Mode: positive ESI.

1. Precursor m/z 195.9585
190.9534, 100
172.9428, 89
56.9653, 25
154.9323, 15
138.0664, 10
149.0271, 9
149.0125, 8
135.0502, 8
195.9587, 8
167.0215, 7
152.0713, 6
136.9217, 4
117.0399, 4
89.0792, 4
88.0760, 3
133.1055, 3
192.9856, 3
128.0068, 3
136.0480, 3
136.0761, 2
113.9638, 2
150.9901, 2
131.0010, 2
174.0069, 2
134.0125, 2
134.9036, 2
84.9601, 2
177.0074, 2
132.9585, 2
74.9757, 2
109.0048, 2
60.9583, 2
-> Likely inorganic or metal-containing ion. It comes off at 0.3 min.

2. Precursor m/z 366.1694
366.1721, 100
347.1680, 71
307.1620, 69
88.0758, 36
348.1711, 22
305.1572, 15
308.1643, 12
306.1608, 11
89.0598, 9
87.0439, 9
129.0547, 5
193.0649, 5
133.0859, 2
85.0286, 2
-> Fragments with one fitting formula: 129.0547 C6H9O3+, 89.0598 C4H9O2+, 88.0758 C4H10NO+, 87.0439 C4H7O2+. It comes off at 2.3 min.

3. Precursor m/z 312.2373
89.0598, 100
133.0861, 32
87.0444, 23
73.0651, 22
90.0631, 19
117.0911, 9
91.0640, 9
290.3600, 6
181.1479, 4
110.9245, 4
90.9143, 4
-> Tentatively 2-[2-[2-[2-(2-butoxyethoxy)ethoxy]ethoxy]ethoxy]ethanol, CCCCOCCOCCOCCOCCOCCO (C14H30O6, [M+NH4]+). Class: Organooxygen compounds. It comes off at 2.6 min.
Fragment ions: 73.0651 = C4H9O+; 87.0444 = C4H7O2+; 89.0598 = C4H9O2+; 117.0911 = C6H13O2+
Structure candidates for C14H30O6 [M+NH4]+, most likely first: 68% 2-[2-[2-[2-(2-butoxyethoxy)ethoxy]ethoxy]ethoxy]ethanol, CCCCOCCOCCOCCOCCOCCO; 32% not listed

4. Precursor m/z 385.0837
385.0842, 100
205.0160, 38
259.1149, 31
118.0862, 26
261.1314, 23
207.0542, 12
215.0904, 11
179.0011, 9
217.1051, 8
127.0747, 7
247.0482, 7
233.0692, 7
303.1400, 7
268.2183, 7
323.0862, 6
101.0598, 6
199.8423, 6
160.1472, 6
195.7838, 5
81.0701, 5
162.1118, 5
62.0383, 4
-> Fragments with one fitting formula: 118.0862 C5H12NO2+, 101.0598 C5H9O2+, 81.0701 C6H9+. It comes off at 0.5 min.

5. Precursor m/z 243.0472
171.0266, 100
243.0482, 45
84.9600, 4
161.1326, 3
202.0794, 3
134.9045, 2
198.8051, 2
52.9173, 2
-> Ranked ion formulas (unconfirmed): C14H11O2S+ (score 0.62, explains 51%); C8H12NaO7+ (score 0.14, explains 51%). The first would be C14H10O2S as [M+H]+. It comes off at 1.5 min.

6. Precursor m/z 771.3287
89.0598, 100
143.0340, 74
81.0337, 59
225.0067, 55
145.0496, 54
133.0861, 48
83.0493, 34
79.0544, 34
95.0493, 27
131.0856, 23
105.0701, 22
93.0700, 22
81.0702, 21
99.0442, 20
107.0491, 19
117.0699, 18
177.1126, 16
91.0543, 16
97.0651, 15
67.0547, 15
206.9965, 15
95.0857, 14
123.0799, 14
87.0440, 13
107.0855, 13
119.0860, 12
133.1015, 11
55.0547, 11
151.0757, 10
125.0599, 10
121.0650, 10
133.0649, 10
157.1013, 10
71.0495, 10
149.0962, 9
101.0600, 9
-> Fragments with one fitting formula: 157.1013 C12H13+, 149.0962 C10H13O+, 125.0599 C7H9O2+, 121.0650 C8H9O+, 119.0860 C9H11+, 117.0699 C9H9+, 107.0855 C8H11+, 107.0491 C7H7O+, 105.0701 C8H9+, 101.0600 C5H9O2+, 99.0442 C5H7O2+, 97.0651 C6H9O+, 95.0857 C7H11+, 95.0493 C6H7O+, 93.0700 C7H9+, 91.0543 C7H7+, 89.0598 C4H9O2+, 87.0440 C4H7O2+, 83.0493 C5H7O+, 81.0702 C6H9+, 81.0337 C5H5O+, 79.0544 C6H7+, 71.0495 C4H7O+, 67.0547 C5H7+, 55.0547 C4H7+. Often a marker: 91.0543 (benzyl or tropylium), 89.0598 (polyethylene glycol unit); isomers are possible. It comes off at 2.9 min.

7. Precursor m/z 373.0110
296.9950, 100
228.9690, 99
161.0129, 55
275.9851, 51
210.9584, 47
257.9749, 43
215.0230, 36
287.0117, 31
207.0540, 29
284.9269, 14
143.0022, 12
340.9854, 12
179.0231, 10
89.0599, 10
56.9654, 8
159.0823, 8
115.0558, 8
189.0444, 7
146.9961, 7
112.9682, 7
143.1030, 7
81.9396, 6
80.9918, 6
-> Neutral losses: CH4O to 340.9854, C3H2O3 to 287.0117, C6H10O5 to 210.9584. Fragments with one fitting formula: 89.0599 C4H9O2+. It comes off at 0.4 min.

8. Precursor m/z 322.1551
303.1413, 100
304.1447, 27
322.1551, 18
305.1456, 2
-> Tentative composition C12H26NaO8+. What was isolated is the M+1 isotope of that ion. It comes off at 1.5 min.

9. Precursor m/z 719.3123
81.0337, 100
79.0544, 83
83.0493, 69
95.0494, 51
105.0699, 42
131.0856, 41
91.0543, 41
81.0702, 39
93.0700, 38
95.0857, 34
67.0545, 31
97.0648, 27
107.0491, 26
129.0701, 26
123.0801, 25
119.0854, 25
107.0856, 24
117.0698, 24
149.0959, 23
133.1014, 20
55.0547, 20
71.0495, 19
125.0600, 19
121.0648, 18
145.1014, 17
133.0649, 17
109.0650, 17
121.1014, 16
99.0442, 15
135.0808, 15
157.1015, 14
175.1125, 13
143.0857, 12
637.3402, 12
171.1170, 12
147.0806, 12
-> Ranked ion formulas (unconfirmed): C33H51O17+ (score 0.88, explains 100%). The first would be C33H50O17 as [M+H]+. If C33H51O17+: fragment formulas: 175.1125 C12H15O+, 171.1170 C13H15+, 157.1015 C12H13+, 149.0959 C10H13O+, 147.0806 C10H11O+, 145.1014 C11H13+, 143.0857 C11H11+, 135.0808 C9H11O+, 133.0649 C9H9O+, 129.0701 C10H9+, 125.0600 C7H9O2+, 123.0801 C8H11O+, 121.1014 C9H13+, 121.0648 C8H9O+, 119.0854 C9H11+, 117.0698 C9H9+, 109.0650 C7H9O+, 107.0856 C8H11+, 107.0491 C7H7O+, 105.0699 C8H9+, 99.0442 C5H7O2+, 97.0648 C6H9O+, 95.0857 C7H11+, 95.0494 C6H7O+, 93.0700 C7H9+, 91.0543 C7H7+, 83.0493 C5H7O+, 81.0702 C6H9+, 81.0337 C5H5O+, 79.0544 C6H7+, 71.0495 C4H7O+, 67.0545 C5H7+, 55.0547 C4H7+. It comes off at 2.8 min.

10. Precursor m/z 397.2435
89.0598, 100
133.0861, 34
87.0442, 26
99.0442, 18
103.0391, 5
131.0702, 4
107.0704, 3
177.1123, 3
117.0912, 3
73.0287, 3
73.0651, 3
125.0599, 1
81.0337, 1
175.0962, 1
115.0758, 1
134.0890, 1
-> Tentative composition C18H37O9+. A better scan would help confirm this. It comes off at 2.9 min.
Fragment ions: 87.0442 = C4H7O2+; 89.0598 = C4H9O2+; 99.0442 = C5H7O2+; 103.0391 = C4H7O3+; 131.0702 = C6H11O3+
Structure candidates, most likely first: 24% Nonaethylene glycol, OCCOCCOCCOCCOCCOCCOCCOCCOCCO as [M+H-H2O]+; 18% C=COCCOCCOCCOCCOCCOCCOCCOCCO as [M+H]+; 9% 1,4,7,10,13,16,19,22,25-nonaoxacycloheptacosane, C1COCCOCCOCCOCCOCCOCCOCCOCCO1 as [M+H]+; 5% CCOCCOCCOCCOCCOCCOCCOCCC(=O)OC as [M+H]+; 44% not listed

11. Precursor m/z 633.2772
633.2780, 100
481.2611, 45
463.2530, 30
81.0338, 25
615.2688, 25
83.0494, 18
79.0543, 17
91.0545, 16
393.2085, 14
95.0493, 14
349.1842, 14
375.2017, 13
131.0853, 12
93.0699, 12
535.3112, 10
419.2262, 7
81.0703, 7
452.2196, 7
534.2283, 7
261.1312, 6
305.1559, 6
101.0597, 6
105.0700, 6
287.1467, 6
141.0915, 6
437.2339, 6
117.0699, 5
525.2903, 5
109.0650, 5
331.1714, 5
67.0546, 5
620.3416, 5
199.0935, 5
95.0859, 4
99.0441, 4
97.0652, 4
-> Neutral losses: H2O to 615.2688. Ranked ion formulas (unconfirmed): C33H40F3N2O7+ (score 0.86, explains 96%); C30H49O10S2+ (score 0.09, explains 100%). The first would be C33H39F3N2O7 as [M+H]+. If C33H40F3N2O7+: fragment formulas: 615.2688 C33H38F3N2O6+, 525.2903 C31H39F2N2O3+, 349.1842 C14H28F3O6+, 141.0915 C8H13O2+, 117.0699 C9H9+, 109.0650 C7H9O+, 105.0700 C8H9+, 101.0597 C5H9O2+, 99.0441 C5H7O2+, 97.0652 C6H9O+, 95.0859 C7H11+, 95.0493 C6H7O+, 93.0699 C7H9+, 91.0545 C7H7+, 83.0494 C5H7O+, 81.0703 C6H9+, 79.0543 C6H7+, 67.0546 C5H7+. It comes off at 2.6 min.

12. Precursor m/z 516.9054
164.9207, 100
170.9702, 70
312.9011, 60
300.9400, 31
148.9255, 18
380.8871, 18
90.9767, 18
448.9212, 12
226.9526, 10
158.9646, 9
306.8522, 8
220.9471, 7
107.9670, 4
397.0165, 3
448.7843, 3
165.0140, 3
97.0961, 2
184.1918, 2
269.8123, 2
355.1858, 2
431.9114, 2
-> Likely inorganic or metal-containing ion. It comes off at 0.3 min.

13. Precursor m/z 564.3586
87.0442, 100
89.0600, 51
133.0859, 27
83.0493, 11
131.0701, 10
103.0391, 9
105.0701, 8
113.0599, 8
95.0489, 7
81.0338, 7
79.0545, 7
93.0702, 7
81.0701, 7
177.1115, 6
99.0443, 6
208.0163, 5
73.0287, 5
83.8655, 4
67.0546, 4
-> Likely dodecaethylene glycol, OCCOCCOCCOCCOCCOCCOCCOCCOCCOCCOCCOCCO (C24H50O13, [M+NH4]+). Class: Organooxygen compounds. It comes off at 2.7 min.
Fragment ions: 67.0546 = C5H7+; 73.0287 = C3H5O2+; 79.0545 = C6H7+; 81.0338 = C5H5O+; 81.0701 = C6H9+; 83.0493 = C5H7O+; 87.0442 = C4H7O2+; 89.0600 = C4H9O2+ (piece *CCOCCO); 93.0702 = C7H9+; 95.0489 = C6H7O+; 99.0443 = C5H7O2+; 103.0391 = C4H7O3+; 105.0701 = C8H9+; 113.0599 = C6H9O2+; 131.0701 = C6H11O3+
Structure candidates for C24H50O13 [M+NH4]+, most likely first: 82% dodecaethylene glycol, OCCOCCOCCOCCOCCOCCOCCOCCOCCOCCOCCOCCO; 18% not listed

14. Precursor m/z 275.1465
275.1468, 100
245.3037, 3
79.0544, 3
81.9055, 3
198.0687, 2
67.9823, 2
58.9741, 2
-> Tentative composition C11H24NaO6+. This ion alone may not settle the call. It comes off at 1.9 min.

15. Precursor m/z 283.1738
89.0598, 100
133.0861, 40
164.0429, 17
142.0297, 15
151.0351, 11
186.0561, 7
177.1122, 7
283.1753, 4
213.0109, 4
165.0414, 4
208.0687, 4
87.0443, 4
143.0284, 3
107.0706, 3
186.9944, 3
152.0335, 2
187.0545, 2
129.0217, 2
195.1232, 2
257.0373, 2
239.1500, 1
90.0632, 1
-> Tentative composition C12H27O7+. Possibly formed in the source. It comes off at 2.8 min.
Fragment ions: 89.0598 = C4H9O2+; 283.1753 = precursor

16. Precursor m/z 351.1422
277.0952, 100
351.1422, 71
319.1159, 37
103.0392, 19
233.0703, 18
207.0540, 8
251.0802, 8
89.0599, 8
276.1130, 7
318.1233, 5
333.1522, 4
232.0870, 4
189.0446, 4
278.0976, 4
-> Neutral losses: CH4O to 319.1159. Fragments with one fitting formula: 103.0392 C4H7O3+, 89.0599 C4H9O2+. It comes off at 2.1 min.

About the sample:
Acquired on: Q Exactive
Method: C18 RP-UHPLC Q Exactive positive
Run type: blank
Data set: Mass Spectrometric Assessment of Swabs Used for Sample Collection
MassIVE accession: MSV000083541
